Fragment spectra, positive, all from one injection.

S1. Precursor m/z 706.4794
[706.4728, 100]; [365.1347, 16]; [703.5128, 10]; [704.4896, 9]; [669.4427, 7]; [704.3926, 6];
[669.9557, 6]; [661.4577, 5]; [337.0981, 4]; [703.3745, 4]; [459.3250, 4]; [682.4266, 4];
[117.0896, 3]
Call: Best ion formula, uncertain: C40H69NO7P+. A better scan would help confirm this. RT = 529 s

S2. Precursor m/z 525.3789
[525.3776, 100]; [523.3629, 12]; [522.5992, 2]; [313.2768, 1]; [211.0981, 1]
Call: The ion is C28H54NaO7+. A better scan would help confirm this. RT = 508 s

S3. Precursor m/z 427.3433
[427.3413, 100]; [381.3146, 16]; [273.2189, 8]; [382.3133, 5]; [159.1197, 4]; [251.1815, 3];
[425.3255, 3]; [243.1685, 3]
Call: Formula candidates: C26H43N4O+ (score 0.12, explains 78%). RT = 473 s

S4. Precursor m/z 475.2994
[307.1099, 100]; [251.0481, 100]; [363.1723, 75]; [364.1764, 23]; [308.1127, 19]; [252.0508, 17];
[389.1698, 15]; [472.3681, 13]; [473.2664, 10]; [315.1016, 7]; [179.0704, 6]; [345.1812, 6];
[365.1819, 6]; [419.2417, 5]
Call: Ion C28H44O4P+, likely [M+H]+ of C28H43O4P; structure open. Likely class: Organic phosphoric acids and derivatives. Estimated probability 0.88. RT = 475 s.
Peak formulas, by exact mass: 307.1099 C16H20O4P+ (C12H24 lost) | 363.1723 C20H28O4P+ (C8H16 lost)
Candidates for C28H43O4P [M+H]+, with the chance of each: bis(2,4-ditert-butylphenyl) hydrogen phosphate, CC(C)(C)c1ccc(OP(=O)(O)Oc2ccc(C(C)(C)C)cc2C(C)(C)C)c(C(C)(C)C)c1 0.30 | bis(2,6-ditert-butylphenyl) hydrogen phosphate, CC(C)(C)c1cccc(C(C)(C)C)c1OP(=O)(O)Oc1c(C(C)(C)C)cccc1C(C)(C)C 0.07 | CC(C)(C)CC(C)(C)c1ccc(OP(=O)(O)Oc2ccc(C(C)(C)CC(C)(C)C)cc2)cc1 0.04 | bis(3,5-ditert-butylphenyl) hydrogen phosphate, CC(C)(C)c1cc(OP(=O)(O)Oc2cc(C(C)(C)C)cc(C(C)(C)C)c2)cc(C(C)(C)C)c1 0.03 | something else 0.56

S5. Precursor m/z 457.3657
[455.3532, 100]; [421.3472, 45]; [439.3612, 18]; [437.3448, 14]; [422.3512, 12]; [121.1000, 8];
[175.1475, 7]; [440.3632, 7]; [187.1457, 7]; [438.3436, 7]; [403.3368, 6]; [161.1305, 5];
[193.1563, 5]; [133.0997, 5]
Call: Best ion formula, uncertain: C30H49O3+. A better scan would help confirm this. RT = 477 s

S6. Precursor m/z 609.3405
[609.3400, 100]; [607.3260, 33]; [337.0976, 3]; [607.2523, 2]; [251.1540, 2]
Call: Best ion formula, uncertain: C34H50NaO8+. A better scan would help confirm this. RT = 607 s

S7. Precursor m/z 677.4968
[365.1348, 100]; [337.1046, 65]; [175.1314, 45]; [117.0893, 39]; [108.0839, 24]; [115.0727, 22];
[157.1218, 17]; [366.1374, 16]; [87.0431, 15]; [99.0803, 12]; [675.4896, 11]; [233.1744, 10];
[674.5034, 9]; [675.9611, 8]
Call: Best ion formula, uncertain: C40H69O8+. Another ion of the same compound would help confirm this. RT = 536 s

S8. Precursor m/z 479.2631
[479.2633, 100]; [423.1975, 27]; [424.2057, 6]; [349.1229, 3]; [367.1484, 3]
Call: Ion C24H40NaO8+, likely [M+Na]+ of C24H40O8; structure open. A better scan would help confirm this. Estimated probability 0.74. RT = 492 s.
Peak formulas, by exact mass: 349.1229 C16H22NaO7+ (C8H18O lost) | 423.1975 C20H32NaO8+ (C4H8 lost) | 479.2633 precursor
Candidates for C24H40O8 [M+Na]+, with the chance of each: CC(C)(C)OC(=O)CCOCCOCCOCCOCCOCCOCc1ccccc1 0.34 | something else 0.66

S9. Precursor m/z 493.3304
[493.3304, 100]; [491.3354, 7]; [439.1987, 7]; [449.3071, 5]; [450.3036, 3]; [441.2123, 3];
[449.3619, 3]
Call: Best ion formula, uncertain: C30H46NaO4+. Another ion of the same compound would help confirm this. RT = 476 s

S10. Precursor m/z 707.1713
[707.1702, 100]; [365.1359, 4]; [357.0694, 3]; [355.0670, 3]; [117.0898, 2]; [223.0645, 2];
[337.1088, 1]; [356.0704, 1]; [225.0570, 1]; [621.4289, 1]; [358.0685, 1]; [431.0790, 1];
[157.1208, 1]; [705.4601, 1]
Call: Reads as siloxane background ion. A better scan would help confirm this. Estimated probability 0.92. RT = 570 s

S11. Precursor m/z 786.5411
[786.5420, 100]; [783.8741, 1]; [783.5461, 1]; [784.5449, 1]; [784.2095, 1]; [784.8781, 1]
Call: Best ion formula, uncertain: C44H78NNaO7P+. Another ion of the same compound would help confirm this. RT = 572 s

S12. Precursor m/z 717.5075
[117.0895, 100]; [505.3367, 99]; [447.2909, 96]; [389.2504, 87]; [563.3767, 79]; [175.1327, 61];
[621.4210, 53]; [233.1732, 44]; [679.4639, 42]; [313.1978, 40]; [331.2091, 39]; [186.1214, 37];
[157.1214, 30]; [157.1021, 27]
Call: Formula candidates: C39H74O9P+ (score 0.35, explains 92%). RT = 549 s

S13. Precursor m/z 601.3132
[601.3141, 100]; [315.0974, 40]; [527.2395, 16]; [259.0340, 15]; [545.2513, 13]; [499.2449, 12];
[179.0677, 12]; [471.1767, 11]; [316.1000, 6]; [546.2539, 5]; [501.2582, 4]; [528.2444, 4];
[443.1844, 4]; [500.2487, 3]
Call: Ion C28H51NaO10P+, likely [M+Na]+ of C28H51O10P; structure open. A better scan would help confirm this. Estimated probability 0.77. RT = 487 s.
Peak formulas, by exact mass: 179.0677 C8H12NaO3+ | 471.1767 C20H33NaO9P+ (C8H18O lost) | 527.2395 C24H41NaO9P+ (C4H10O lost) | 545.2513 C24H43NaO10P+ (C4H8 lost) | 601.3141 precursor

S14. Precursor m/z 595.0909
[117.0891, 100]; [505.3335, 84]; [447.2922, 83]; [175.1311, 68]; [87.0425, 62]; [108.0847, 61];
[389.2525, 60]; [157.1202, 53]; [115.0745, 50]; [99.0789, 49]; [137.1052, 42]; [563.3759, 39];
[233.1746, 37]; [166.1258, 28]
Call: Low-mass fragments fit 87.0425 C4H7O2+. RT = 630 s

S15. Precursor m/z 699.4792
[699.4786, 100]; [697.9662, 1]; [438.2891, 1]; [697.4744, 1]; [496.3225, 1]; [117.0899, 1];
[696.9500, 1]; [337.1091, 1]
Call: Best ion formula, uncertain: C40H68NaO8+. A better scan would help confirm this. RT = 534 s

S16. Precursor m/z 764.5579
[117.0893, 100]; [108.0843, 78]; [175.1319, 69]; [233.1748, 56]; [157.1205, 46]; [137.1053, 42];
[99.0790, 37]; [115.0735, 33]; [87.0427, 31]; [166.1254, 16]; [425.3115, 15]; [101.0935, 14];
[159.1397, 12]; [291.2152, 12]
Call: Best ion formula, uncertain: C44H79NO7P+. A better scan would help confirm this. Estimated probability 0.80. RT = 574 s.
Peak formulas, by exact mass: 87.0427 C4H7O2+ | 99.0790 C6H11O+ | 117.0893 C6H13O2+ | 159.1397 C9H19O2+ | 175.1319 C9H19O3+ | 233.1748 C12H25O4+

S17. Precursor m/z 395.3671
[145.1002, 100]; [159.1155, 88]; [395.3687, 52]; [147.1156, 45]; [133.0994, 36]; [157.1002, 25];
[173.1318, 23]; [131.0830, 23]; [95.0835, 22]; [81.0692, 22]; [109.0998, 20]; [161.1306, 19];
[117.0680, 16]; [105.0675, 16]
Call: Best ion formula, uncertain: C29H47+. Likely class: Steroids and steroid derivatives. Estimated probability 0.88. RT = 550 s.
Peak formulas, by exact mass: 81.0692 C6H9+ | 109.0998 C8H13+ | 145.1002 C11H13+ | 147.1156 C11H15+ | 157.1002 C12H13+ | 159.1155 C12H15+ | 173.1318 C13H17+ | 395.3687 precursor
Candidates, with the chance of each: Ikshusterol, CCC(CCC(C)C1CCC2C3C(O)C=C4CC(O)CCC4(C)C3CCC12C)C(C)C as [M+H-2H2O]+ 0.19 | Stigmast-4-ene-3,6-diol, CCC(CCC(C)C1CCC2C3CC(O)C4=CC(O)CCC4(C)C3CCC12C)C(C)C as [M+H-2H2O]+ 0.04 | CCC(CCC(C)C1CCC2C3C=CC4=CC=CCC4(C)C3CCC12C)C(C)C as [M+H]+ 0.04 | something else 0.73

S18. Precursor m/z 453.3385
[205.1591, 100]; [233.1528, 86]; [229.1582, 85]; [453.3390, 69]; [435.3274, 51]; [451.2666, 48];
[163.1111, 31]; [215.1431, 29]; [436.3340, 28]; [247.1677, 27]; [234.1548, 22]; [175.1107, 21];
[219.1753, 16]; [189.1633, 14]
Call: The ion is C30H45O3+. A better scan would help confirm this. Estimated probability 0.96. RT = 464 s.
Peak formulas, by exact mass: 163.1111 C11H15O+ | 175.1107 C12H15O+ | 189.1633 C14H21+ | 205.1591 C14H21O+ | 215.1431 C15H19O+ | 219.1753 C15H23O+ | 229.1582 C16H21O+ | 233.1528 C15H21O2+ | 247.1677 C16H23O2+ | 435.3274 C30H43O2+ (H2O lost) | 453.3390 precursor

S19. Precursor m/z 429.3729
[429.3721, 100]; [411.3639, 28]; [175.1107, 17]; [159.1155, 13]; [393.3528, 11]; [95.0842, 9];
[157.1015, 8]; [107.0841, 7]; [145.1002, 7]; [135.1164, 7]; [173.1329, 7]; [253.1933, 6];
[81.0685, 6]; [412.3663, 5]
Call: [M+H]+ of C29H48O2; a weak lead is CCC(CCC(C)C1CCC2C3C(=O)C=C4CC(O)CCC4(C)C3CCC12C)C(C)C or something close to it. Likely class: Steroids and steroid derivatives. Estimated probability 0.51. RT = 560 s.
Peak formulas, by exact mass: 81.0685 C6H9+ | 95.0842 C7H11+ | 107.0841 C8H11+ | 135.1164 C10H15+ | 145.1002 C11H13+ | 157.1015 C12H13+ | 159.1155 C12H15+ | 173.1329 C13H17+ | 175.1107 C12H15O+ | 393.3528 C29H45+ (2 H2O lost) | 411.3639 C29H47O+ (H2O lost) | 429.3721 precursor
Candidates for C29H48O2 [M+H]+, with the chance of each: CCC(CCC(C)C1CCC2C3C(=O)C=C4CC(O)CCC4(C)C3CCC12C)C(C)C 0.24 | 6alpha-hydroxystigmast-4-en-3-one, CCC(CCC(C)C1CCC2C3CC(O)C4=CC(=O)CCC4(C)C3CCC12C)C(C)C 0.10 | CCC(CCC(C)C1CCC2C3C(C=O)=C4CC(O)CCC4(C)C3CCC12C)C(C)C 0.05 | something else 0.61

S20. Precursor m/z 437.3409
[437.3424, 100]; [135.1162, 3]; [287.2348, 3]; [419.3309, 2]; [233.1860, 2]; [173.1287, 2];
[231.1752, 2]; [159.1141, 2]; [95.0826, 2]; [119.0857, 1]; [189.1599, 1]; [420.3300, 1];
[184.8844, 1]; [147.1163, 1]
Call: Best ion formula, uncertain: C30H45O2+. Estimated probability 0.82. RT = 529 s.
Peak formulas, by exact mass: 119.0857 C9H11+ | 135.1162 C10H15+ | 147.1163 C11H15+ | 231.1752 C16H23O+ | 287.2348 C20H31O+ (C10H14O lost) | 419.3309 C30H43O+ (H2O lost) | 437.3424 precursor

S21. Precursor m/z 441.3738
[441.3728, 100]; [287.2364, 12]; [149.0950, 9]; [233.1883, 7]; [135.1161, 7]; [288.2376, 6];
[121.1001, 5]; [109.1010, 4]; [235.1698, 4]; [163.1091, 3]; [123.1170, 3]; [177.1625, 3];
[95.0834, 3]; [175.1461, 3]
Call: Tentatively 11-oxo-alpha-amyrin, CC1CCC2(C)CCC3(C)C(=CC(=O)C4C5(C)CCC(O)C(C)(C)C5CCC43C)C2C1C (C30H48O2, [M+H]+). Likely class: Prenol lipids. Estimated probability 0.70. RT = 532 s.
Peak formulas, by exact mass: 109.1010 C8H13+ | 121.1001 C9H13+ | 123.1170 C9H15+ | 135.1161 C10H15+ | 149.0950 C10H13O+ | 177.1625 C13H21+ | 233.1883 C16H25O+ | 235.1698 C15H23O2+ | 287.2364 C20H31O+ (C10H18O lost) | 441.3728 precursor
Candidates for C30H48O2 [M+H]+, with the chance of each: 11-oxo-alpha-amyrin, CC1CCC2(C)CCC3(C)C(=CC(=O)C4C5(C)CCC(O)C(C)(C)C5CCC43C)C2C1C 0.70 | 11-oxo-beta-amyrin, CC1(C)CCC2(C)CCC3(C)C(=CC(=O)C4C5(C)CCC(O)C(C)(C)C5CCC43C)C2C1 0.16 | something else 0.14

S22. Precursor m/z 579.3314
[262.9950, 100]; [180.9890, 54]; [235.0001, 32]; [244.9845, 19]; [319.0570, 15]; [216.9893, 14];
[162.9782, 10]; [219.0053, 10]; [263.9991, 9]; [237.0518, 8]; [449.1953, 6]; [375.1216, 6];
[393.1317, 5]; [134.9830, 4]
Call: Best ion formula, uncertain: C28H52O10P+. A better scan would help confirm this. Estimated probability 0.61. RT = 488 s.
Peak formulas, by exact mass: 134.9830 C3H4O4P+ | 162.9782 C4H4O5P+ | 180.9890 C4H6O6P+ | 216.9893 C7H6O6P+ | 219.0053 C7H8O6P+ | 235.0001 C7H8O7P+ | 237.0518 C8H14O6P+ | 244.9845 C8H6O7P+ | 393.1317 C16H26O9P+ (C12H26O lost) | 449.1953 C20H34O9P+ (C8H18O lost)
Candidates for C28H51O10P [M+H]+, with the chance of each: CCCCOC(=O)CC(C(=O)OCCCC)P(=O)(OCCCC)C(CC(=O)OCCCC)C(=O)OCCCC (in silico) 0.10 | something else 0.90

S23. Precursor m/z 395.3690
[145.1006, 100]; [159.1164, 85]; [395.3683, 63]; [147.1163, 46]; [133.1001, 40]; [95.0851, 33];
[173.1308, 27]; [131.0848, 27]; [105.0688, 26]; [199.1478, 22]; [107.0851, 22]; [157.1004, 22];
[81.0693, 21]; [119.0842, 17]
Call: Best ion formula, uncertain: C29H47+. Likely class: Steroids and steroid derivatives. Estimated probability 0.88. RT = 459 s.
Peak formulas, by exact mass: 81.0693 C6H9+ | 95.0851 C7H11+ | 105.0688 C8H9+ | 107.0851 C8H11+ | 119.0842 C9H11+ | 131.0848 C10H11+ | 133.1001 C10H13+ | 145.1006 C11H13+ | 147.1163 C11H15+ | 157.1004 C12H13+ | 159.1164 C12H15+ | 173.1308 C13H17+ | 199.1478 C15H19+ (C14H28 lost) | 395.3683 precursor
Candidates, with the chance of each: Ikshusterol, CCC(CCC(C)C1CCC2C3C(O)C=C4CC(O)CCC4(C)C3CCC12C)C(C)C as [M+H-2H2O]+ 0.19 | Stigmast-4-ene-3,6-diol, CCC(CCC(C)C1CCC2C3CC(O)C4=CC(O)CCC4(C)C3CCC12C)C(C)C as [M+H-2H2O]+ 0.04 | CCC(CCC(C)C1CCC2C3C=CC4=CC=CCC4(C)C3CCC12C)C(C)C as [M+H]+ 0.04 | something else 0.73

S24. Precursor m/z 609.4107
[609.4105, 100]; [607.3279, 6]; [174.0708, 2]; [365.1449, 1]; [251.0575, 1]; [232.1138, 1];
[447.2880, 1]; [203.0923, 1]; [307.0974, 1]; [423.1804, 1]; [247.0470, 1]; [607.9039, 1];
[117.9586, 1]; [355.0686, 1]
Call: Reads as siloxane background ion. A better scan would help confirm this. Estimated probability 0.92. RT = 626 s

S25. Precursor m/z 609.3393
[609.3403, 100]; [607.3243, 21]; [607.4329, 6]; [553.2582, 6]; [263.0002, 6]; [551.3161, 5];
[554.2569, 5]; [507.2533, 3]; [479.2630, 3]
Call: Reads as siloxane background ion. A better scan would help confirm this. Estimated probability 0.93. RT = 515 s

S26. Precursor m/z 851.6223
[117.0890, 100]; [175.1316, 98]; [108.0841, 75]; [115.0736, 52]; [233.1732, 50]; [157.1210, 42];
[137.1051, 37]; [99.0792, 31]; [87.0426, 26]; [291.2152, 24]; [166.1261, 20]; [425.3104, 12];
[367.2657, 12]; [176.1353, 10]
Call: Low-mass fragments fit 87.0426 C4H7O2+. RT = 617 s

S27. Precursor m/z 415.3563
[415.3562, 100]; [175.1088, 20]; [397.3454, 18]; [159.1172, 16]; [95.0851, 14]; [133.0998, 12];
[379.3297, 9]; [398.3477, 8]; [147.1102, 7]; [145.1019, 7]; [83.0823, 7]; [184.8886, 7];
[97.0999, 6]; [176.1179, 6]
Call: Best ion formula, uncertain: C28H47O2+. Likely class: Steroids and steroid derivatives. Estimated probability 0.82. RT = 544 s.
Peak formulas, by exact mass: 95.0851 C7H11+ | 97.0999 C7H13+ | 133.0998 C10H13+ | 145.1019 C11H13+ | 159.1172 C12H15+ | 397.3454 C28H45O+ (H2O lost) | 415.3562 precursor
Candidates for C28H46O2 [M+H]+, with the chance of each: C=C(CCC(C)C1CCC2C3C(O)C(O)C4=CCCCC4(C)C3CCC12C)C(C)C 0.13 | C=C1CCC(O)CC1=CC=C1CCCC2(C)C1CCC2C(C)CCC(C)C(C)(C)O 0.07 | CC(C)C(C)C(O)CC(C)C1CCC2C3=CC=C4CC(O)CCC4(C)C3CCC21C 0.05 | C=C(CCC(C)C1CCC2C3=CC(O)C4CC(O)CCC4(C)C3CCC21C)C(C)C 0.05 | something else 0.70

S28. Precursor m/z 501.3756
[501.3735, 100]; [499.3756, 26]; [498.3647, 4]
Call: Best ion formula, uncertain: C28H53O7+. Another ion of the same compound would help confirm this. RT = 483 s

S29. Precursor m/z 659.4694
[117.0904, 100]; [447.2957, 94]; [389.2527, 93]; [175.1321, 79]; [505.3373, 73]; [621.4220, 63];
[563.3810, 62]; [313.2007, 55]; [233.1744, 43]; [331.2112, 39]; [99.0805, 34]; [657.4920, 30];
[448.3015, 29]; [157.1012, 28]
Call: Formula candidates: C36H67O10+ (score 0.09, explains 83%). RT = 526 s

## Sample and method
Organism: Homo sapiens
Acquired on: maXis
Study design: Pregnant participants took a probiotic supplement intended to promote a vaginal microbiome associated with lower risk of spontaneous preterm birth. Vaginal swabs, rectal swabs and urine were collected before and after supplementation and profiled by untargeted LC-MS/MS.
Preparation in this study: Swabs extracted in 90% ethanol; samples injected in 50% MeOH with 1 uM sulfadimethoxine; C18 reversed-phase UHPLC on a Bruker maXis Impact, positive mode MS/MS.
Treatment: after probiotic supplement
Material: rectal swab
Clinical group: pregnant
Method: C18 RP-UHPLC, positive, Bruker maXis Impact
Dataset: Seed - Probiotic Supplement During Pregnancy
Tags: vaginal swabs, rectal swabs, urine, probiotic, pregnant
